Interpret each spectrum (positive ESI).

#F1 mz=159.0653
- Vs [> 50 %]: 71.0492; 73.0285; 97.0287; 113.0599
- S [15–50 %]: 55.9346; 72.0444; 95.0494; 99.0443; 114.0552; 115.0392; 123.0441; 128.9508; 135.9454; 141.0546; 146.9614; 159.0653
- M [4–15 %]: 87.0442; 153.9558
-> Likely formula C7H10O4 ([M+H]+, ion C7H11O4+). (p = 0.71). Retention time: 154 s.
Annotated peaks: 71.0492 C4H7O+ loss of C3H4O3 | 73.0285 C3H5O2+ loss of C4H6O2 | 87.0442 C4H7O2+ loss of C3H4O2 | 95.0494 C6H7O+ loss of CH2O2 + H2O | 97.0287 C5H5O2+ loss of C2H6O2 | 99.0443 C5H7O2+ loss of C2H4O2 | 113.0599 C6H9O2+ loss of CH2O2 | 115.0392 C5H7O3+ loss of C2H4O | 123.0441 C7H7O2+ loss of 2 H2O | 141.0546 C7H9O3+ loss of H2O | 159.0653 precursor

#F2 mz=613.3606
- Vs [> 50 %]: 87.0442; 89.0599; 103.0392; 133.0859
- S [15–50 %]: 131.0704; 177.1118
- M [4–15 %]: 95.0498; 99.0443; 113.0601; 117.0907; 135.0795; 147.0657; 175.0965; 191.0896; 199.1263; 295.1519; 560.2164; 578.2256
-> Small ions: 133.0859 C6H13O3+, 131.0704 C6H11O3+, 113.0601 C6H9O2+, 103.0392 C4H7O3+, 99.0443 C5H7O2+, 95.0498 C6H7O+, 89.0599 C4H9O2+, 87.0442 C4H7O2+. Commonly read as 133.0859 (polyethylene glycol unit), 89.0599 (polyethylene glycol unit), though other structures fit. Retention time: 261 s.

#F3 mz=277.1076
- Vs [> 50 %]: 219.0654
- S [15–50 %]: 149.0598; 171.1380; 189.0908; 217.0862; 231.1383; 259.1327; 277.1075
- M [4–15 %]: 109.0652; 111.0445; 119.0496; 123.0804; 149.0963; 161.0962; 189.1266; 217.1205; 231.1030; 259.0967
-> Likely formula C15H16O5 ([M+H]+, ion C15H17O5+). (p = 0.85). Retention time: 294 s.
Annotated peaks: 109.0652 C7H9O+ | 111.0445 C6H7O2+ | 119.0496 C8H7O+ | 123.0804 C8H11O+ | 149.0598 C9H9O2+ | 149.0963 C10H13O+ | 161.0962 C11H13O+ | 189.0908 C12H13O2+ loss of C3H4O3 | 189.1266 C13H17O+ loss of C2O4 | 217.0862 C13H13O3+ loss of C2H4O2 | 219.0654 C12H11O4+ loss of C3H6O | 259.0967 C15H15O4+ loss of H2O | 277.1075 precursor

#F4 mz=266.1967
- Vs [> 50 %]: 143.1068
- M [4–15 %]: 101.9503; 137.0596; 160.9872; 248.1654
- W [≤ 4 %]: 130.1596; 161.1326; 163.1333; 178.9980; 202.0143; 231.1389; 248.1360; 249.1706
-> Best ion formula, uncertain: C12H28NO5+. (p = 0.81). Retention time: 314 s.
Annotated peaks: 137.0596 C8H9O2+ | 143.1068 C8H15O2+

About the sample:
Species named by the depositors: Cyanobacteria
Mass spectrometer: Q Exactive
Study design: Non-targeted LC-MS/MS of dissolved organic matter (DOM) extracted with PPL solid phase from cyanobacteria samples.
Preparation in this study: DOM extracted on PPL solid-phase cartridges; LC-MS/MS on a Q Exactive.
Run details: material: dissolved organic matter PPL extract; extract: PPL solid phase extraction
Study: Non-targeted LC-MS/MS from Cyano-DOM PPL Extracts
